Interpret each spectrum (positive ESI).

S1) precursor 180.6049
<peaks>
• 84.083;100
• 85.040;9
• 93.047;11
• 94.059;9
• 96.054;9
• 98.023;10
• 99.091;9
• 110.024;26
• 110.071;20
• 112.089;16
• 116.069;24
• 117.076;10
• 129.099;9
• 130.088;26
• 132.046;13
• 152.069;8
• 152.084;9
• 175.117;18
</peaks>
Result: No confident match or formula. Retention 3.6 min.

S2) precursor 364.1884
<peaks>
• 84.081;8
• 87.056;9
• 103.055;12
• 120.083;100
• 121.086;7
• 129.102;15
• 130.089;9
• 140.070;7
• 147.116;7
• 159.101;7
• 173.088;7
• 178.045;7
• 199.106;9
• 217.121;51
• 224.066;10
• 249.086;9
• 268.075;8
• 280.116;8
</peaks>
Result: Fragments with one fitting formula: 87.056 C3H7N2O+, 84.081 C5H10N+. Retention 3.7 min.

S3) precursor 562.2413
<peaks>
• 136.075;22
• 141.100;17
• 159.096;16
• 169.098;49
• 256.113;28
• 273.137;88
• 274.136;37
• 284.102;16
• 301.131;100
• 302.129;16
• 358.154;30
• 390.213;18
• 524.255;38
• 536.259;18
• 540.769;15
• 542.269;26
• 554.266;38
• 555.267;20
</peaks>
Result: Best ion formula, uncertain: C28H32N7O6+. Retention 3.8 min.
Peak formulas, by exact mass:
  m/z 302.129 C19H16N3O+
  m/z 169.098 C8H13N2O2+
  m/z 136.075 C8H10NO+
Candidates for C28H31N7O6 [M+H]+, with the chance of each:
  NCC(=O)NC(Cc1c[nH]c2ccccc12)C(=O)NCC(=O)NC(Cc1c[nH]c2ccccc12)C(=O)NCC(=O)O (0.08)
  NC(Cc1ccc(O)cc1)C(=O)NC(Cc1cnc[nH]1)C(=O)NC(Cc1c[nH]c2ccccc12)C(=O)NCC(=O)O (in silico) (0.04)
  something else (0.88)

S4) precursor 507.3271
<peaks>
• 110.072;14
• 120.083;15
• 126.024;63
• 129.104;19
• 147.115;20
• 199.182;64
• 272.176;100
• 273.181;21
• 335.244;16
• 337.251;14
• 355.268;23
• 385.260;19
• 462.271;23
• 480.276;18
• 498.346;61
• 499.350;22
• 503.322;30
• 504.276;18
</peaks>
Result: Neutral losses: C2H7N to 462.271. Fragments with one fitting formula: 129.104 C6H13N2O+. Retention 4.1 min.

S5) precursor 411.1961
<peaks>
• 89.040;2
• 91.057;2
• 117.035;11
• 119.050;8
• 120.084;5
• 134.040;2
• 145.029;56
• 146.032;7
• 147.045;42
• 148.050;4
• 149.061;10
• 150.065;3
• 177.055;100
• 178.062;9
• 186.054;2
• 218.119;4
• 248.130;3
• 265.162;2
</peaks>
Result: Likely COc1cc(C=CC(=O)NCCCCNC(=O)C=Cc2ccc(O)cc2)ccc1O (C23H26N2O5, [M+H]+). Likely class: Cinnamic acids and derivatives. This scan alone may not settle the call. Retention 4.3 min.
Peak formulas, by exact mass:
  m/z 177.055 C10H9O3+ feruloyl acylium
  m/z 149.061 C9H9O2+
  m/z 147.045 C9H7O2+ coumaroyl acylium
  m/z 145.029 C9H5O2+
  m/z 119.050 C8H7O+
  m/z 117.035 C8H5O+
Candidates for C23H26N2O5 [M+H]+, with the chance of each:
  COc1cc(C=CC(=O)NCCCCNC(=O)C=Cc2ccc(O)cc2)ccc1O (0.70)
  something else (0.30)

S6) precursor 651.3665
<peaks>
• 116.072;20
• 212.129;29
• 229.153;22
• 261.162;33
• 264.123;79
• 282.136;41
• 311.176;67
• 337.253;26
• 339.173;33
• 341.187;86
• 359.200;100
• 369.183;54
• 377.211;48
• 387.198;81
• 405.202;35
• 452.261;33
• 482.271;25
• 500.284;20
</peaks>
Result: C32H51N4O10+; most likely C32H50N4O10 as [M+H]+. No structure assigned. This scan alone may not settle the call. Retention 4.4 min.
Peak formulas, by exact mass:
  m/z 500.284 C25H42NO9+ loss of C7H9N3O
  m/z 377.211 C20H29N2O5+
  m/z 337.253 C24H33O+
  m/z 264.123 C14H18NO4+
  m/z 229.153 C11H21N2O3+
  m/z 212.129 C11H18NO3+
  m/z 116.072 C5H10NO2+
Candidates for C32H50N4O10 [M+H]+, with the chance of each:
  CC(C)CC(NC(=O)C(Cc1ccccc1)NCC(=O)C(O)C(O)C(O)CO)C(=O)NC(CC(C)C)C(=O)N1CCCC1C(=O)O (in silico) (0.13)
  something else (0.87)

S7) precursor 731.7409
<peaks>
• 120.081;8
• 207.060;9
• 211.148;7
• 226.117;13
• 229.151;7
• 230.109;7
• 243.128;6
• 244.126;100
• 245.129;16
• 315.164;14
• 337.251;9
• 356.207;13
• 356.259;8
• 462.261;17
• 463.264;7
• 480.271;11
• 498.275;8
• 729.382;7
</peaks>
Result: Ranked ion formulas (unconfirmed): C48H95N2O2+, score 0.38. Retention 4.7 min.

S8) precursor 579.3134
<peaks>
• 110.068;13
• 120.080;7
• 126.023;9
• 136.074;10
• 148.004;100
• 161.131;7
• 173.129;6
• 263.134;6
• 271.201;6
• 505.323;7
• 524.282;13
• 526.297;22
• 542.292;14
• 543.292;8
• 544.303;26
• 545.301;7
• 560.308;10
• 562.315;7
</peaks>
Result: No annotation. Retention 4.8 min.

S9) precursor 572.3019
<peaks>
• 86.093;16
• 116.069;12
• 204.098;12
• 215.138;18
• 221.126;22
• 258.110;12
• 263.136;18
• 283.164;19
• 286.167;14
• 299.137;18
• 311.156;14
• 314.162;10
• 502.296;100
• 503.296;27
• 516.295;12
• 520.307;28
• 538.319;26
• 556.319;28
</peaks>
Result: Fragments with one fitting formula: 116.069 C5H10NO2+. Retention 5.1 min.

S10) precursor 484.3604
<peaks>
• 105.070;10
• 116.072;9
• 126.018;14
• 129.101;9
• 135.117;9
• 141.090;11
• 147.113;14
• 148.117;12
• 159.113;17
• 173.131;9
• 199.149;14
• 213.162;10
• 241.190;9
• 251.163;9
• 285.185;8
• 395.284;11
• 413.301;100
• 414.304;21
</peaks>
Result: Best ion formula, uncertain: C27H50NO6+. Likely class: Steroids and steroid derivatives. Retention 5.5 min.
Peak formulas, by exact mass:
  m/z 413.301 C27H41O3+ loss of H9NO3
  m/z 251.163 C15H23O3+
  m/z 213.162 C16H21+
  m/z 199.149 C15H19+
  m/z 173.131 C13H17+
  m/z 141.090 C8H13O2+
  m/z 135.117 C10H15+
  m/z 105.070 C8H9+
Candidates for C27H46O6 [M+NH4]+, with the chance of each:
  CC(CC(O)CC(C)C1CCC2C3C(O)CC4CC(O)CCC4(C)C3CC(O)C12C)C(=O)O (0.07)
  CCC1C(O)C2C(CC(O)C3(C)C(C(C)CC(CO)C(=O)O)CCC23)C2(C)CCC(O)CC12 (0.05)
  CC(CCCC(CO)C(=O)O)C1CCC2C3C(O)CC4CC(O)CCC4(C)C3CC(O)C12C (0.03)
  something else (0.85)

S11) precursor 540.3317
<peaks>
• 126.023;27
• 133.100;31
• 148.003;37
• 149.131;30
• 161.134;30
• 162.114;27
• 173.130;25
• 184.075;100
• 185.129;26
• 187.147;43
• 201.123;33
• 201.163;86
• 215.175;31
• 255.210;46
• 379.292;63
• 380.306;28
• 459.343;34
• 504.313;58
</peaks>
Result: Neutral losses: 2 H2O to 504.313. Retention 5.6 min.

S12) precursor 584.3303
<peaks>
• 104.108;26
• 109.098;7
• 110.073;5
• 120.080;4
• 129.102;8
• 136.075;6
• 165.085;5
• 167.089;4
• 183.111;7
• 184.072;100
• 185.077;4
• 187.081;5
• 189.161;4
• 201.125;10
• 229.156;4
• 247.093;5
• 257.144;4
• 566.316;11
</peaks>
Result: Tentatively the lipid PC 22:5 (C30H50NO8P, [M+H]+). This scan alone may not settle the call. Retention 5.6 min.
Peak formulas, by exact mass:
  m/z 247.093 C7H20O7P+
  m/z 184.072 C5H15NO4P+
  m/z 136.075 C8H10NO+
  m/z 120.080 C8H10N+
  m/z 104.108 C5H14NO+

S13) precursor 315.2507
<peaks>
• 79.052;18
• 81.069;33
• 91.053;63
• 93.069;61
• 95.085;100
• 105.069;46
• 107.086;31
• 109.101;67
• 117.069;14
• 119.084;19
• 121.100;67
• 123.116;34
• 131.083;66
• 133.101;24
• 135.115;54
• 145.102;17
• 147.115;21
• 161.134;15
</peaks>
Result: C18H35O4+; most likely C18H34O4 as [M+H]+. No structure assigned. Retention 5.8 min.
Peak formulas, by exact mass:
  m/z 161.134 C12H17+ loss of C6H18O4
  m/z 147.115 C11H15+ loss of C7H20O4
  m/z 145.102 C11H13+ loss of C7H22O4
  m/z 135.115 C10H15+ loss of C8H20O4
  m/z 133.101 C10H13+ loss of C8H22O4
  m/z 123.116 C9H15+ loss of C9H20O4
  m/z 121.100 C9H13+ loss of C9H22O4
  m/z 119.084 C9H11+ loss of C9H24O4
  m/z 117.069 C9H9+ loss of C9H26O4
  m/z 109.101 C8H13+
  m/z 107.086 C8H11+
  m/z 105.069 C8H9+
  m/z 95.085 C7H11+
  m/z 93.069 C7H9+
  m/z 91.053 C7H7+
  m/z 81.069 C6H9+
  m/z 79.052 C6H7+

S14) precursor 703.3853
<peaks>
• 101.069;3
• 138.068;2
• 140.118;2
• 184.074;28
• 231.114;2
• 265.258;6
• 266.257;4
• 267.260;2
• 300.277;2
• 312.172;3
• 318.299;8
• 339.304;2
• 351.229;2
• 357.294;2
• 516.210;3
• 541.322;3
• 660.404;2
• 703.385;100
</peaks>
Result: Unknown. Retention 6.6 min.

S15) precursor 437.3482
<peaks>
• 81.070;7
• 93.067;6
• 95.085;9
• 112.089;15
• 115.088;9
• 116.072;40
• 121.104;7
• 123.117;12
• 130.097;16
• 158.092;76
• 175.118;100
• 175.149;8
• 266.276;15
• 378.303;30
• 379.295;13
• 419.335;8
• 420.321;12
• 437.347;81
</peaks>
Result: Probably FA 18:2 amide of arginine, C24H44N4O3, as [M+H]+. Retention 6.9 min.
Peak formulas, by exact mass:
  m/z 437.347 C24H45N4O3+ precursor
  m/z 420.321 C24H42N3O3+ loss of NH3
  m/z 419.335 C24H43N4O2+ loss of H2O
  m/z 379.295 C22H39N2O3+ loss of C2H6N2
  m/z 378.303 C23H40NO3+ loss of CH5N3
  m/z 175.149 C13H19+
  m/z 175.118 C6H15N4O2+
  m/z 158.092 C6H12N3O2+
  m/z 130.097 C5H12N3O+
  m/z 123.117 C9H15+
  m/z 116.072 C5H10NO2+
  m/z 115.088 C5H11N2O+
  m/z 95.085 C7H11+
  m/z 93.067 C2H9N2O2+
  m/z 81.070 C6H9+

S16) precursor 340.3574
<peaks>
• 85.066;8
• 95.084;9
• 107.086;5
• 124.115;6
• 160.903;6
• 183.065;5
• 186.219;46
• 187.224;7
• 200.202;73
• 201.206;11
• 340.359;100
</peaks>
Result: Best ion formula, uncertain: C22H46NO+. Retention 6.9 min.
Peak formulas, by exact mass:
  m/z 340.359 C22H46NO+ precursor
  m/z 200.202 C12H26NO+ loss of C10H20
  m/z 107.086 C8H11+
  m/z 95.084 C7H11+
  m/z 85.066 C5H9O+
Candidates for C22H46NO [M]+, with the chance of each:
  CCCCCCCCCC[N+](C)(C)CCCCCCCCC(C)=O (in silico) (0.13)
  something else (0.87)

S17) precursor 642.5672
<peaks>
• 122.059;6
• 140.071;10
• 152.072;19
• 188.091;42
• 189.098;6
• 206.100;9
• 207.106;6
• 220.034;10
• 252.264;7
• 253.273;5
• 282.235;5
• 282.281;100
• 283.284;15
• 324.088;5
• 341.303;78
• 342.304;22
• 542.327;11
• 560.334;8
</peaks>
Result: Best ion formula, uncertain: C38H76NO6+. Retention 7.0 min.
Peak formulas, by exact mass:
  m/z 342.304 C20H40NO3+
  m/z 341.303 C21H41O3+
  m/z 282.281 C18H36NO+
  m/z 206.100 C8H16NO5+
  m/z 188.091 C8H14NO4+
  m/z 152.072 C8H10NO2+
  m/z 140.071 C7H10NO2+
  m/z 122.059 C7H8NO+

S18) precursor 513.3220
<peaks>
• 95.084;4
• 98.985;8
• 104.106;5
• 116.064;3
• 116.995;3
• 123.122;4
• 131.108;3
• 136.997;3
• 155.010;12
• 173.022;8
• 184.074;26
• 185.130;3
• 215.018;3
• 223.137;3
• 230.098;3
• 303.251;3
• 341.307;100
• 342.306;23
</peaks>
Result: Probably LPG 18:0, C24H49O9P, as [M+H]+. Retention 7.5 min.
Peak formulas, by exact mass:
  m/z 341.307 C21H41O3+ loss of C3H9O6P
  m/z 155.010 C3H8O5P+
  m/z 98.985 H4O4P+

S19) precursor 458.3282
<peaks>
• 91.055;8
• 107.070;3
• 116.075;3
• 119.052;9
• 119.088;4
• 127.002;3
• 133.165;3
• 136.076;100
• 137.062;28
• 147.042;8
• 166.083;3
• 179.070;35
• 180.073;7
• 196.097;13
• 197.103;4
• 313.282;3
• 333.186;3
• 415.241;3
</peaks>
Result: Best ion formula, uncertain: C28H44NO4+. Likely class: Carboxylic acids and derivatives. Retention 8.1 min.
Peak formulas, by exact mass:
  m/z 196.097 C10H14NO3+
  m/z 179.070 C10H11O3+
  m/z 147.042 C9H7O2+
  m/z 136.076 C8H10NO+
  m/z 91.055 C7H7+
Candidates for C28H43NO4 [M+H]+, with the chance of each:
  CCCCCCCCCCCCCC=CC=CC(=O)NC(Cc1ccc(O)cc1)C(=O)OC (in silico) (0.15)
  something else (0.85)

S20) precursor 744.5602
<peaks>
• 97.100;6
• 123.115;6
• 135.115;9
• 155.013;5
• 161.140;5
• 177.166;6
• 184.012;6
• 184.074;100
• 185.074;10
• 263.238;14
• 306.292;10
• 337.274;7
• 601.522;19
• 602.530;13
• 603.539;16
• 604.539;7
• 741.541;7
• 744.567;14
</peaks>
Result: Best ion formula, uncertain: C41H79NO8P+. Likely class: Glycerophospholipids. Retention 8.4 min.
Peak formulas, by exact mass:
  m/z 604.539 C35H75NO4P+ loss of C6H4O4
  m/z 603.539 C39H71O4+ loss of C2H8NO4P
  m/z 601.522 C39H69O4+ loss of C2H10NO4P
  m/z 337.274 C21H37O3+
  m/z 263.238 C18H31O+
  m/z 97.100 C7H13+

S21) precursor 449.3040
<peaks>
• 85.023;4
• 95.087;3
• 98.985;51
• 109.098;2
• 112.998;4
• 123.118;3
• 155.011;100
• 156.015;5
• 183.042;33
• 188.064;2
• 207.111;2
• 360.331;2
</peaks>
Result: Best ion formula, uncertain: C23H46O6P+. This ion alone may not settle the call. Retention 8.8 min.
Peak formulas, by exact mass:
  m/z 98.985 H4O4P+

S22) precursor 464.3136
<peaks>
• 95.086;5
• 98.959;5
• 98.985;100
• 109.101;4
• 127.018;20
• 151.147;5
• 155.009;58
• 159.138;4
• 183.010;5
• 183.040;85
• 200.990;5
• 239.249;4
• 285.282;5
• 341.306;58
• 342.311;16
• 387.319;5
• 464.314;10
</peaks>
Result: Best ion formula, uncertain: C23H47NO6P+. Retention 8.8 min.
Peak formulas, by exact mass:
  m/z 464.314 C23H47NO6P+ precursor
  m/z 341.306 C21H41O3+ loss of C2H6NO3P
  m/z 183.040 C5H12O5P+
  m/z 159.138 C9H19O2+
  m/z 155.009 C3H8O5P+
  m/z 151.147 C11H19+
  m/z 109.101 C8H13+
  m/z 98.985 H4O4P+
  m/z 95.086 C7H11+

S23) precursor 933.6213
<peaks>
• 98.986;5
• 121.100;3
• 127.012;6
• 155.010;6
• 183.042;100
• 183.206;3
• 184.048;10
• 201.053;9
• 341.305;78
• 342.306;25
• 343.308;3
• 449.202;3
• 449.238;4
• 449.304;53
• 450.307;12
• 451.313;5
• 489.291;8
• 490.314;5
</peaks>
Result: Best ion formula, uncertain: C46H95O14P2+. This ion alone may not settle the call. Retention 8.8 min.
Peak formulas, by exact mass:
  m/z 341.305 C21H41O3+
  m/z 155.010 C3H8O5P+

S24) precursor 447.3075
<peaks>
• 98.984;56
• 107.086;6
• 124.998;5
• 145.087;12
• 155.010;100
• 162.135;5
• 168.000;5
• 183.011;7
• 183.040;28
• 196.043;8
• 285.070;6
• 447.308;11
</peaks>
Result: Best ion formula, uncertain: C25H44NaO5+. Retention 9.0 min.
Peak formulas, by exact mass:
  m/z 447.308 C25H44NaO5+ precursor
  m/z 145.087 C7H13O3+
  m/z 107.086 C8H11+

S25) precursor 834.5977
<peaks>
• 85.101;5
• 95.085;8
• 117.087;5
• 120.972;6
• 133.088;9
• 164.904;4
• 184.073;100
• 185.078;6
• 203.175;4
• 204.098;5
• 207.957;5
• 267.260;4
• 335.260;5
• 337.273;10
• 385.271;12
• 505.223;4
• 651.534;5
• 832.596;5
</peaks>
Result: C48H85NO8P+; most likely C48H84NO8P as [M+H]+. No structure assigned. Retention 10.1 min.
Peak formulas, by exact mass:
  m/z 337.273 C21H37O3+
  m/z 335.260 C21H35O3+
  m/z 184.073 C5H15NO4P+
  m/z 95.085 C7H11+
  m/z 85.101 C6H13+

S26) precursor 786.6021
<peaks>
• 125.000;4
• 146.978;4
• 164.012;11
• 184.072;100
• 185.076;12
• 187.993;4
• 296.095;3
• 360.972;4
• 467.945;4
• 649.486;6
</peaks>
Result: Best ion formula, uncertain: C44H85NO8P+. This scan alone may not settle the call. Retention 13.1 min.
Peak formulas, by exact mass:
  m/z 649.486 C35H70O8P+ loss of C9H15N
  m/z 184.072 C5H15NO4P+

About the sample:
Organism or sample type: Mus musculus
Acquired on: maXis
Treatment: gavage of Glycocholic acid
Method: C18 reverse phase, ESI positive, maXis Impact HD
Material: jejunum
Extract: methanol-water (7:3)
Background: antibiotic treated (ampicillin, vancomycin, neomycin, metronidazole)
Health: healthy
Study: Antibiotic Mice All Tissue
